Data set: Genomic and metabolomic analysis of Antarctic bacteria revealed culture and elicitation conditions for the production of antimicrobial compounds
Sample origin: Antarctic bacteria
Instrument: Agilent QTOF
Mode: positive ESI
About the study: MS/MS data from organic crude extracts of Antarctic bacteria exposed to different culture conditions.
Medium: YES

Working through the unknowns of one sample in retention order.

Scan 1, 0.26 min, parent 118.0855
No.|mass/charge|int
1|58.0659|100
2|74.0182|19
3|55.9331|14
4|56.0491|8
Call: Best ion formula, uncertain: C5H12NO2+. Class: Carboxylic acids and derivatives. Confidence 0.84.
Assigned peaks: 56.0491 = C3H6N+ (loss of C2H6O2); 58.0659 = C3H8N+ (loss of C2H4O2)

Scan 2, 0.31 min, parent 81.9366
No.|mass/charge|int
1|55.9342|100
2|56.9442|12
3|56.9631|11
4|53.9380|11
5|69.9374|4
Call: Reads as inorganic or metal-containing ion. Confidence 0.80.

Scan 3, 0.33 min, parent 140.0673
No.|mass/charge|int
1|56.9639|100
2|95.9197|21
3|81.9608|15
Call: Ion formula C5H11NNaO2+; adduct and structure open. Another ion of the same compound would help confirm this. Much of the strong signal is not assigned to this ion.

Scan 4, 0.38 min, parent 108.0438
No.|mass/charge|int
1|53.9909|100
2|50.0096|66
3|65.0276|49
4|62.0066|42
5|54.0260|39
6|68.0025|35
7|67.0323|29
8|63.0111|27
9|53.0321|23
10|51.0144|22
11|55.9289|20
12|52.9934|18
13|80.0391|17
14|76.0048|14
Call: Best ion formula, uncertain: C6H6NO+. A better scan would help confirm this. Much of the strong signal is not assigned to this ion.

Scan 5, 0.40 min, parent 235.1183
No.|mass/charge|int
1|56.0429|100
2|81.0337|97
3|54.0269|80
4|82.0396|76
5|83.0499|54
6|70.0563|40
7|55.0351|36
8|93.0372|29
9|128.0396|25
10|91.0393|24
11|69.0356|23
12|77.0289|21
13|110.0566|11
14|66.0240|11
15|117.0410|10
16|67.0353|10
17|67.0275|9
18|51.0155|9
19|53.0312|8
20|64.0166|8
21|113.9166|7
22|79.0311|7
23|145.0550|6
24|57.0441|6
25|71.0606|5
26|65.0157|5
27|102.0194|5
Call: Ion formula C11H15N4O2+; adduct and structure open. A better scan would help confirm this. Much of the strong signal is not assigned to this ion.

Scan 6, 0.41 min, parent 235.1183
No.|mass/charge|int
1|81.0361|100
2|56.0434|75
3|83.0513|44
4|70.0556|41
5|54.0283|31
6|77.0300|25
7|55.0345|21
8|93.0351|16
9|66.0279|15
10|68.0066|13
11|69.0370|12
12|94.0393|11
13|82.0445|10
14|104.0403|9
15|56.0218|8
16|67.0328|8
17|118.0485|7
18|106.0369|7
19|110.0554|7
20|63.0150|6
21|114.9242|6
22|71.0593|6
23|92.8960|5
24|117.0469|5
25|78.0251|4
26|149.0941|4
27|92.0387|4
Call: Ion formula C11H15N4O2+; adduct and structure open. A better scan would help confirm this. Much of the strong signal is not assigned to this ion.

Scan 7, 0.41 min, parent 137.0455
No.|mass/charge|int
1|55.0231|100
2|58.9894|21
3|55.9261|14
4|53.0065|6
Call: Best ion formula, uncertain: C5H5N4O+. Much of the strong signal is not assigned to this ion.

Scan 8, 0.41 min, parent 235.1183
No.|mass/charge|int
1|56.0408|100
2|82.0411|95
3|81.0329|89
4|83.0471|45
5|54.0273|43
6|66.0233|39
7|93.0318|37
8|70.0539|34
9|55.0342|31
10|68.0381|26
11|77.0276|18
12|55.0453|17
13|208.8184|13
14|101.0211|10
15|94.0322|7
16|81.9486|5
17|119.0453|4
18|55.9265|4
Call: Ion formula C11H15N4O2+; adduct and structure open. Class: Carboxylic acids and derivatives. A better scan would help confirm this. Confidence 0.98.
Assigned peaks: 81.0329 = C5H5O+ (loss of C6H10N4O)

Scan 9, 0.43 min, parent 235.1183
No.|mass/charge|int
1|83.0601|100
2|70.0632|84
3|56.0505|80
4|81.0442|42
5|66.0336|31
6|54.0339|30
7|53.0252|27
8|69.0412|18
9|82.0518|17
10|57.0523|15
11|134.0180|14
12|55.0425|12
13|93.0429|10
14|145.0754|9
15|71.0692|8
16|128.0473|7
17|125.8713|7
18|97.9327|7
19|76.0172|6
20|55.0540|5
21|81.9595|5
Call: [M+H]+ of C11H14N4O2; a weak lead is Cyclo(his-pro), O=C1C(Cc2cnc[nH]2)N=C(O)C2CCCN12 or something close to it. Class: Carboxylic acids and derivatives. Confidence 0.67.
Possible structures for C11H14N4O2 [M+H]+ (probability): Cyclo(his-pro), O=C1C(Cc2cnc[nH]2)N=C(O)C2CCCN12 0.35; other 0.65
Assigned peaks: 54.0339 = C3H4N+ (loss of C8H11N3O2); 55.0540 = C4H7+ (loss of C7H8N4O2); 56.0505 = C3H6N+ (loss of C8H9N3O2); 66.0336 = C4H4N+ (loss of C7H11N3O2); 81.0442 = C4H5N2+ (loss of C7H10N2O2); 83.0601 = C4H7N2+ (loss of C7H8N2O2); 93.0429 = C5H5N2+ (loss of C6H10N2O2); 145.0754 = C9H9N2+ (loss of C2H6N2O2)

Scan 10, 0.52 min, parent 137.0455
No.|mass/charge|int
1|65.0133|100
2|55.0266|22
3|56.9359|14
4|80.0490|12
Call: C5H5N4O+; most likely C5H4N4O as [M+H]+. No structure assigned. A better scan would help confirm this. Confidence 0.92.
Possible structures for C5H4N4O [M+H]+ (probability): Allopurinol, Oc1ncnc2n[nH]cc12 0.37; 8H-purin-2-ol, Oc1ncc2c(n1)=NCN=2 0.16; other 0.47
Assigned peaks: 65.0133 = C3HN2+ (loss of C2H4N2O)

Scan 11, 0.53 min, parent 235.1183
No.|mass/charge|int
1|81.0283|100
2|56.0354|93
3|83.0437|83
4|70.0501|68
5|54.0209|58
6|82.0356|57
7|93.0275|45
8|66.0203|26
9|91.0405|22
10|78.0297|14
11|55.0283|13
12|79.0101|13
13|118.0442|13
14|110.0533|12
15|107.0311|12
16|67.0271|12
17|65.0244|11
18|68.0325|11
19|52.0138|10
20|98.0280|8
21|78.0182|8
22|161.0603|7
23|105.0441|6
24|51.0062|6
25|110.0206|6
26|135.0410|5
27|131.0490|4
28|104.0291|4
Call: Ion formula C11H15N4O2+; adduct and structure open. A better scan would help confirm this. Much of the strong signal is not assigned to this ion.

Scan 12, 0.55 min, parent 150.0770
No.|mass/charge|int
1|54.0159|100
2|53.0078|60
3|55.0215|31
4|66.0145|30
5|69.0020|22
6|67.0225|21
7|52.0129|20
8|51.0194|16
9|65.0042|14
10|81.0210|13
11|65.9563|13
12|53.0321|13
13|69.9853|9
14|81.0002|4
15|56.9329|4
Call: C6H8N5+; most likely C6H7N5 as [M+H]+. No structure assigned. Much of the strong signal is not assigned to this ion.

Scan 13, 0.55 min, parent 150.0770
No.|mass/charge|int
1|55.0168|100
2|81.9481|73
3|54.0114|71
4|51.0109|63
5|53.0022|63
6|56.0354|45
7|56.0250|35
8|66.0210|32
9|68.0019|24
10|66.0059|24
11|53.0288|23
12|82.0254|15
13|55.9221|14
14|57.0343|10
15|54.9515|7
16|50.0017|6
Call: Best ion formula, uncertain: C6H8N5+. A better scan would help confirm this. Much of the strong signal is not assigned to this ion.

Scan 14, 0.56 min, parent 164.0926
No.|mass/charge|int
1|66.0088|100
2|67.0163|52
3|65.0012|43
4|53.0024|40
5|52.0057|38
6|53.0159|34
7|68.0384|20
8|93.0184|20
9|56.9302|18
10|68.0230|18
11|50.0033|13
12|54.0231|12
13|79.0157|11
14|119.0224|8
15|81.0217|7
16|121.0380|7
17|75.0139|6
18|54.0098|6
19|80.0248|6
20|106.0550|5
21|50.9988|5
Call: C7H10N5+; most likely C7H9N5 as [M+H]+. No structure assigned. Confidence 0.74.
Possible structures for C7H9N5 [M+H]+ (probability): 6-dimethylaminopurine, CN(C)c1ncnc2nc[nH]c12 0.11; N-ethyl-7H-purin-6-amine, CCNc1ncnc2nc[nH]c12 0.03; other 0.86
Assigned peaks: 50.0033 = C3N+ (loss of C4H10N4); 80.0248 = C3H2N3+ (loss of C4H8N2)

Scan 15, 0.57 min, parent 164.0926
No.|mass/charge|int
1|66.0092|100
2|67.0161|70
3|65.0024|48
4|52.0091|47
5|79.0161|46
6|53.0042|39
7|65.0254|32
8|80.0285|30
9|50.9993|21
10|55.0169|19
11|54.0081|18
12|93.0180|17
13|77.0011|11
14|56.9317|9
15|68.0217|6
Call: C7H10N5+; most likely C7H9N5 as [M+H]+. No structure assigned. Confidence 0.75.
Possible structures for C7H9N5 [M+H]+ (probability): 6-dimethylaminopurine, CN(C)c1ncnc2nc[nH]c12 0.11; N-ethyl-7H-purin-6-amine, CCNc1ncnc2nc[nH]c12 0.03; other 0.86
